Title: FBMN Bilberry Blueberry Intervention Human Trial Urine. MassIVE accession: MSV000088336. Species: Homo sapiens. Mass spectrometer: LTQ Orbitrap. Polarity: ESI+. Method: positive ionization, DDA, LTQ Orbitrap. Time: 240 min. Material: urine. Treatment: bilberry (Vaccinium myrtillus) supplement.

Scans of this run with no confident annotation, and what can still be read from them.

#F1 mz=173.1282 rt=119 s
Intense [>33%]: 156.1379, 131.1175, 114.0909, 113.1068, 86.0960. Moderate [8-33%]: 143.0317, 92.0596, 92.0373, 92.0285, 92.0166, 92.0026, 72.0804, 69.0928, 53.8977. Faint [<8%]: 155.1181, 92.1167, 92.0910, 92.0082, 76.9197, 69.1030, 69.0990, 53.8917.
Ion C8H17N2O2+, likely [M+H]+ of C8H16N2O2; structure open.
Assigned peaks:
- 155.1181 = C8H15N2O+
- 131.1175 = C6H15N2O+
- 114.0909 = C6H12NO+
- 113.1068 = C6H13N2+
- 86.0960 = C5H12N+
- 72.0804 = C4H10N+

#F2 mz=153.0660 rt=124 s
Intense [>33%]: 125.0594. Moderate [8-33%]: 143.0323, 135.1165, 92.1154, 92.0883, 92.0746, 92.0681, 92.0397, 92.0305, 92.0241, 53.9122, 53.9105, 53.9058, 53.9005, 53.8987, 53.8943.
Ion C7H9N2O2+, likely [M+H]+ of C7H8N2O2; structure open. Much of the strong signal is not assigned to this ion.

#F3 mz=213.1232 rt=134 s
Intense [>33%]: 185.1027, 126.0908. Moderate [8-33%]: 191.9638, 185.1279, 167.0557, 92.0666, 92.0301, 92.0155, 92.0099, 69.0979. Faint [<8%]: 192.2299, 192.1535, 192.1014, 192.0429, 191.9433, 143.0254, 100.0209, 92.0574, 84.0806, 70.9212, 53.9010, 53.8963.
Tentative composition C10H17N2O3+.
Assigned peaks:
- 185.1279 = C9H17N2O2+
- 126.0908 = C7H12NO+
- 84.0806 = C5H10N+

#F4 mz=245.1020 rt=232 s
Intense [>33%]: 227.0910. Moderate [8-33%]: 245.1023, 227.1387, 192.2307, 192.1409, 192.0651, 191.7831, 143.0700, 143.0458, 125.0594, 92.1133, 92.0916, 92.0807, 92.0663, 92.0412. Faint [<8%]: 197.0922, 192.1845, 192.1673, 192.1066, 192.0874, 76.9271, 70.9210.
Tentative composition C11H17O6+.
Assigned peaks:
- 245.1023 = precursor
- 227.0910 = C11H15O5+
- 143.0700 = C7H11O3+
- 125.0594 = C7H9O2+

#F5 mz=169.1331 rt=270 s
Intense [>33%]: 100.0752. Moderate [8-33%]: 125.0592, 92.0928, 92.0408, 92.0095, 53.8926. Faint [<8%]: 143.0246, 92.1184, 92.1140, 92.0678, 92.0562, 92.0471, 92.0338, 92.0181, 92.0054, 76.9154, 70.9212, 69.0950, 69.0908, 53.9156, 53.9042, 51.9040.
Tentative composition C9H17N2O+.
Assigned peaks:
- 100.0752 = C5H10NO+

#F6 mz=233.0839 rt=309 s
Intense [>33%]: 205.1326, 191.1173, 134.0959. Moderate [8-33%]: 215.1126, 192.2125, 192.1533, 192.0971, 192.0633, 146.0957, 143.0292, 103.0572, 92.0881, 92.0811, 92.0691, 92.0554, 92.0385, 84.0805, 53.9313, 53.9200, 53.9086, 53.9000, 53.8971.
Unknown.

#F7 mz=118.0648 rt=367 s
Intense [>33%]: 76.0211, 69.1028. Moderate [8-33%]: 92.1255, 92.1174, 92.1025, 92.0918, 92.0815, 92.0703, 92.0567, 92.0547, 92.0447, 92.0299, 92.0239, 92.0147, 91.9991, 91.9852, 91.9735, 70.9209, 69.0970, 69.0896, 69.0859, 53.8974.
Tentative composition C8H8N+. Possibly formed in the source. Much of the strong signal is not assigned to this ion.

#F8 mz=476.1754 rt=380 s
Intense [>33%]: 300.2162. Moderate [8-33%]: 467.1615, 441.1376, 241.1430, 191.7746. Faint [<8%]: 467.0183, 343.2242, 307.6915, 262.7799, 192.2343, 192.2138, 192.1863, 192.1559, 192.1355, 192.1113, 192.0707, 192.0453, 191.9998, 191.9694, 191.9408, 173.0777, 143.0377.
Tentative composition C20H30NO12+.

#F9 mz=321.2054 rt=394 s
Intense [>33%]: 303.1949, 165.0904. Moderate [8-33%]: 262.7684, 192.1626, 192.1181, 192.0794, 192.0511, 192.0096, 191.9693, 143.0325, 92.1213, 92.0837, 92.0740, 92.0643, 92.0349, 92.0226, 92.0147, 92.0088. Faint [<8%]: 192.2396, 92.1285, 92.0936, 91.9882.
Ion C19H29O4+, likely [M+H]+ of C19H28O4; structure open.
Candidates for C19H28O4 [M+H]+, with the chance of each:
- 5'-Carboxy-alpha-chromanol, Cc1c(C)c2c(c(C)c1O)CCC(C)(CCCC(C)C(=O)O)O2: 0.20
- not listed: 0.80
Assigned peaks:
- 303.1949 = C19H27O3+
- 165.0904 = C10H13O2+

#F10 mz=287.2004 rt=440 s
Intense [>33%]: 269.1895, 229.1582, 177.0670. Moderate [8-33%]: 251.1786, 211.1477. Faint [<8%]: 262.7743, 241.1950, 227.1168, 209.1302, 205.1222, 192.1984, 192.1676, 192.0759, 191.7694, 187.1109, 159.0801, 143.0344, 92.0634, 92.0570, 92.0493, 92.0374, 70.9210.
Ion C19H27O2+, likely [M+H]+ of C19H26O2; structure open.
Assigned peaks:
- 269.1895 = C19H25O+
- 251.1786 = C19H23+
- 241.1950 = C18H25+
- 229.1582 = C16H21O+
- 211.1477 = C16H19+
- 205.1222 = C13H17O2+
- 187.1109 = C13H15O+
- 159.0801 = C11H11O+

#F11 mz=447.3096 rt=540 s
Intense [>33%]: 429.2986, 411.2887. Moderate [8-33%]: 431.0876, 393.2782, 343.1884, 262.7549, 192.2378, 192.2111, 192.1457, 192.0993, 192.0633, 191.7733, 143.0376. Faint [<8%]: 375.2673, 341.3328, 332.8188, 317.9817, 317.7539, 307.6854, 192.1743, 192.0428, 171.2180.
Ion C27H43O5+, likely [M+H]+ of C27H42O5; structure open.
Candidates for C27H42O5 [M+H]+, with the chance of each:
- CC(CCC(=O)O)C1CCC2(C)C3C(=O)CC4C(C)(C)C(O)CCC4(C)C3C(=O)CC12C: 0.18
- not listed: 0.82
Assigned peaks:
- 429.2986 = C27H41O4+
- 411.2887 = C27H39O3+
- 393.2782 = C27H37O2+
- 375.2673 = C27H35O+

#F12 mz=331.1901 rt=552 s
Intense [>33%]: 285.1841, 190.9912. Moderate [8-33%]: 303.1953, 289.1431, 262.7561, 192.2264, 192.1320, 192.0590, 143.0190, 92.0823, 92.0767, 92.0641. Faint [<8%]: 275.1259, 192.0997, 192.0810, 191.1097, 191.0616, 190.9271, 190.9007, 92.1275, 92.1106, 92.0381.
Ion C20H27O4+, likely [M+H]+ of C20H26O4; structure open.
Assigned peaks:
- 303.1953 = C19H27O3+
- 289.1431 = C17H21O4+
- 285.1841 = C19H25O2+
